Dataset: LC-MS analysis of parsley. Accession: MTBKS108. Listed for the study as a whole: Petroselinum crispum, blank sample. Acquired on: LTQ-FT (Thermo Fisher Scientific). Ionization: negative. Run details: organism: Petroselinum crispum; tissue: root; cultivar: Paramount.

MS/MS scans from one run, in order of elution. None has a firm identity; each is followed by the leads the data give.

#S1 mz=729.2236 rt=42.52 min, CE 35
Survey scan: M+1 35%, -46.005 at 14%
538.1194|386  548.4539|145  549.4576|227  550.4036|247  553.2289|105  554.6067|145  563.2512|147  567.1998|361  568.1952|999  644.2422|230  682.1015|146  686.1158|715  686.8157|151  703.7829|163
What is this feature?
Best ion formula, uncertain: C32H41O19-. Much of the strong signal is not assigned to this ion.

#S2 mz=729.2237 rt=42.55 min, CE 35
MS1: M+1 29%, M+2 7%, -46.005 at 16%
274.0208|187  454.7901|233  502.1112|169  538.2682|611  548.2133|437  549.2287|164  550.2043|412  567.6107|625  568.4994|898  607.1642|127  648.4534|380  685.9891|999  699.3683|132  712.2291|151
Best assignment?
Best ion formula, uncertain: C32H41O19-. A better scan would help confirm this. Much of the strong signal is not assigned to this ion.

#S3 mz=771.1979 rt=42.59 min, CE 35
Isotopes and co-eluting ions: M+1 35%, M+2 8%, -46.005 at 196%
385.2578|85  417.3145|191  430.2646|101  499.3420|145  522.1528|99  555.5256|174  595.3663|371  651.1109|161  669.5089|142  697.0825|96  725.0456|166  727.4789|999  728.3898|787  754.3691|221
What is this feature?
Best ion formula, uncertain: C33H39O21-. Much of the strong signal is not assigned to this ion.

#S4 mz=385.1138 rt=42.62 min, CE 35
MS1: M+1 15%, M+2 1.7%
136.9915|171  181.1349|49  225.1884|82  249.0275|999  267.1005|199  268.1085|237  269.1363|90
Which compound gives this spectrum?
Formula candidates: C11H22N4O9P- (score 0.08, explains 78%).

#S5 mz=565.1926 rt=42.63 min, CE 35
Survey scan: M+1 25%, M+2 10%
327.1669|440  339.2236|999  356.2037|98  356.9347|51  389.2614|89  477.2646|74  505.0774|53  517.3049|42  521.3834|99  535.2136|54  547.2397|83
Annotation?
Best ion formula, uncertain: C27H33O13-. A better scan would help confirm this. Much of the strong signal is not assigned to this ion.

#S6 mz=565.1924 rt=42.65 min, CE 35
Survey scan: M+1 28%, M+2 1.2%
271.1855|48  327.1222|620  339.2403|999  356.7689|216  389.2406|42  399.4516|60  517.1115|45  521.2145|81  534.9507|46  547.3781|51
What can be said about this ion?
Best ion formula, uncertain: C27H33O13-. Much of the strong signal is not assigned to this ion.

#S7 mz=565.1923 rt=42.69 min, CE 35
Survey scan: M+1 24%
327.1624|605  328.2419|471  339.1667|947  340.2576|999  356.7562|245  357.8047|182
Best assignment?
Best ion formula, uncertain: C27H33O13-. A better scan would help confirm this.

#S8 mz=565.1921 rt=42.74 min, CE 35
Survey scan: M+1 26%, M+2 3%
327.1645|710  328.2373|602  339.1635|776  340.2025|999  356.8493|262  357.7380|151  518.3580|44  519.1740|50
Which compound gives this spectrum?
Composition C27H33O13-; not identified further. A better scan would help confirm this.

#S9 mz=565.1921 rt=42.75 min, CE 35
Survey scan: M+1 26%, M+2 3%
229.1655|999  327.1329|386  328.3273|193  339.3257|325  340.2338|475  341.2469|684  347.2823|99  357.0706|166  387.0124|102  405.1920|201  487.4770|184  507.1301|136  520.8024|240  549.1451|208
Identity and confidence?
Composition C27H33O13-; not identified further. A better scan would help confirm this. Much of the strong signal is not assigned to this ion.

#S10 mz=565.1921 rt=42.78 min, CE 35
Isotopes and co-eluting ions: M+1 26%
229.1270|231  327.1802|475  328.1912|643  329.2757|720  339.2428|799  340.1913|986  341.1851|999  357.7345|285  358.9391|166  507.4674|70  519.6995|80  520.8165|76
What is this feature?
Composition C27H33O13-; not identified further. A better scan would help confirm this.

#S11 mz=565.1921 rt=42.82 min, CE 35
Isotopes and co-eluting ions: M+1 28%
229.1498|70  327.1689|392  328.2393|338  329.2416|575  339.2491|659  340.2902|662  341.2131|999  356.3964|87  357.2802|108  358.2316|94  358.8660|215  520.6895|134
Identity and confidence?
Composition C27H33O13-; not identified further. A better scan would help confirm this. Much of the strong signal is not assigned to this ion.

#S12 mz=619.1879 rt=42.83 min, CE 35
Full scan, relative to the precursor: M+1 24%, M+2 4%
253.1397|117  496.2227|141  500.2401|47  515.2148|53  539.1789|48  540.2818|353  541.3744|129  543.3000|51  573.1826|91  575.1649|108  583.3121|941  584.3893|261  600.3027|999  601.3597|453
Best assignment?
Best ion formula, uncertain: C26H35O17-. Much of the strong signal is not assigned to this ion.

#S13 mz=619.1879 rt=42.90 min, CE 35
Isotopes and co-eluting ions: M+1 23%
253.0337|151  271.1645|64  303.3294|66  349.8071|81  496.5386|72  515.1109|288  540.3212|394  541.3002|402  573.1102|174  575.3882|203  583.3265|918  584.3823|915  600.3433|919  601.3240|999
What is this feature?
Best ion formula, uncertain: C26H35O17-. Much of the strong signal is not assigned to this ion.

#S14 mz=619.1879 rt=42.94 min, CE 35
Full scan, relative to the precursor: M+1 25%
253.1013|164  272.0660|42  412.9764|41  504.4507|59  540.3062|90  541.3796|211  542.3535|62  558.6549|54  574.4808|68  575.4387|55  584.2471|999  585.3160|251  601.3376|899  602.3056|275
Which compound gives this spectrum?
Best ion formula, uncertain: C26H35O17-. A better scan would help confirm this. Much of the strong signal is not assigned to this ion.

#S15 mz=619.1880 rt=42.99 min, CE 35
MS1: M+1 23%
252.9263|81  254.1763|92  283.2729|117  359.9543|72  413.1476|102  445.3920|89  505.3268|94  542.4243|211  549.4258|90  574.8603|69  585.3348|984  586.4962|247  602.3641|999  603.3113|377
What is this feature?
Best ion formula, uncertain: C26H35O17-. A better scan would help confirm this. Much of the strong signal is not assigned to this ion.

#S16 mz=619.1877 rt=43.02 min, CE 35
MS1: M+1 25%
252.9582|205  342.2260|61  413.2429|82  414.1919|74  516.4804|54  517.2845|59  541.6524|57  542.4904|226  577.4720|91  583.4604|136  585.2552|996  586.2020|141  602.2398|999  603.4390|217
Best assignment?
Best ion formula, uncertain: C26H35O17-. Much of the strong signal is not assigned to this ion.

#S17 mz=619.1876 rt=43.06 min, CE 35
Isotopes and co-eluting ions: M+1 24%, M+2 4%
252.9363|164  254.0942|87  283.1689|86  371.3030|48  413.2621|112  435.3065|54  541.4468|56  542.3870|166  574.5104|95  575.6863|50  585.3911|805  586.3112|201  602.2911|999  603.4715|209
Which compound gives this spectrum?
Best ion formula, uncertain: C26H35O17-. Much of the strong signal is not assigned to this ion.

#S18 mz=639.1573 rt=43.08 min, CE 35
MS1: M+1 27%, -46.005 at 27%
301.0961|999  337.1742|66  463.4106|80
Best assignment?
Best ion formula, uncertain: C28H31O17-. A better scan would help confirm this. Much of the strong signal is not assigned to this ion.

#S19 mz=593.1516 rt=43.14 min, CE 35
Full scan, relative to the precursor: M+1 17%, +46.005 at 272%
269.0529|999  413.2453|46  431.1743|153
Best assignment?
Best ion formula, uncertain: C27H29O15-. Another ion of the same compound would help confirm this.

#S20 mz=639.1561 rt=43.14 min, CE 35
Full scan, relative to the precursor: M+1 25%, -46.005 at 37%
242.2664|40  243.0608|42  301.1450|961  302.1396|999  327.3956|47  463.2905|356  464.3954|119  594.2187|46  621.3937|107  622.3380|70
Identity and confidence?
Best ion formula, uncertain: C28H31O17-. A better scan would help confirm this.

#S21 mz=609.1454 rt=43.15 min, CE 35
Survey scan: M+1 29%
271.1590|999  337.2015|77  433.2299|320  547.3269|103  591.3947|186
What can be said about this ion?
Composition C27H29O16-; not identified further. A better scan would help confirm this. Much of the strong signal is not assigned to this ion.

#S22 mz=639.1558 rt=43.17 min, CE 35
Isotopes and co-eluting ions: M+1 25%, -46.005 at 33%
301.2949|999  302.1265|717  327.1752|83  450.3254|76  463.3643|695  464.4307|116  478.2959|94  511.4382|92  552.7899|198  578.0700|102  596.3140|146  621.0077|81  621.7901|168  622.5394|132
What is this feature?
Best ion formula, uncertain: C28H31O17-. Much of the strong signal is not assigned to this ion.

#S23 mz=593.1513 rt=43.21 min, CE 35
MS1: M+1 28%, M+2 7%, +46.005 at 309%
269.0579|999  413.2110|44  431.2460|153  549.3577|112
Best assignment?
Best ion formula, uncertain: C27H29O15-. Another ion of the same compound would help confirm this. Much of the strong signal is not assigned to this ion.

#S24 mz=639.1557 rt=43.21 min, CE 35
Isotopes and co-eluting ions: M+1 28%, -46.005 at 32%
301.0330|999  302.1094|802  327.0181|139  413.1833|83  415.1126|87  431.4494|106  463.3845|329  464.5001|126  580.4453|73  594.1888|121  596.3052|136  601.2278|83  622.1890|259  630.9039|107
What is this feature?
Composition C28H31O17-; not identified further.

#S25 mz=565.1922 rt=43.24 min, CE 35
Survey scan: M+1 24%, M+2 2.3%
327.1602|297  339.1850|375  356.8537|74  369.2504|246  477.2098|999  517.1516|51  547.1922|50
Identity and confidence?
Best ion formula, uncertain: C27H33O13-. A better scan would help confirm this.

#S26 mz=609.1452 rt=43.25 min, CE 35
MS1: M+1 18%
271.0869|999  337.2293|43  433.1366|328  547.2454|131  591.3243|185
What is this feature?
Best ion formula, uncertain: C27H29O16-. Much of the strong signal is not assigned to this ion.

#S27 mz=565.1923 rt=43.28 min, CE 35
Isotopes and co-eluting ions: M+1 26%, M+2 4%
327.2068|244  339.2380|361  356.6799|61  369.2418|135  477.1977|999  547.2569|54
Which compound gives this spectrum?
Best ion formula, uncertain: C27H33O13-. A better scan would help confirm this.

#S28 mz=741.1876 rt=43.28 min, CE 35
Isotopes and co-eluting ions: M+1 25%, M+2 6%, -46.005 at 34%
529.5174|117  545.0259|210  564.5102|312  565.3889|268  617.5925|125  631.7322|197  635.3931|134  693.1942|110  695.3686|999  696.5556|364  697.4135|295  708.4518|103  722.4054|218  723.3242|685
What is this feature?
Best ion formula, uncertain: C32H37O20-. Much of the strong signal is not assigned to this ion.

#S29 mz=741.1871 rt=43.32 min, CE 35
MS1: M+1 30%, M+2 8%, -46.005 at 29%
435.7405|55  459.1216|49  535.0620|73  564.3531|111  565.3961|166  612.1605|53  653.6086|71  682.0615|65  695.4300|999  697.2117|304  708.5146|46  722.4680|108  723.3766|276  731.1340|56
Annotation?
Best ion formula, uncertain: C32H37O20-. A better scan would help confirm this. Much of the strong signal is not assigned to this ion.
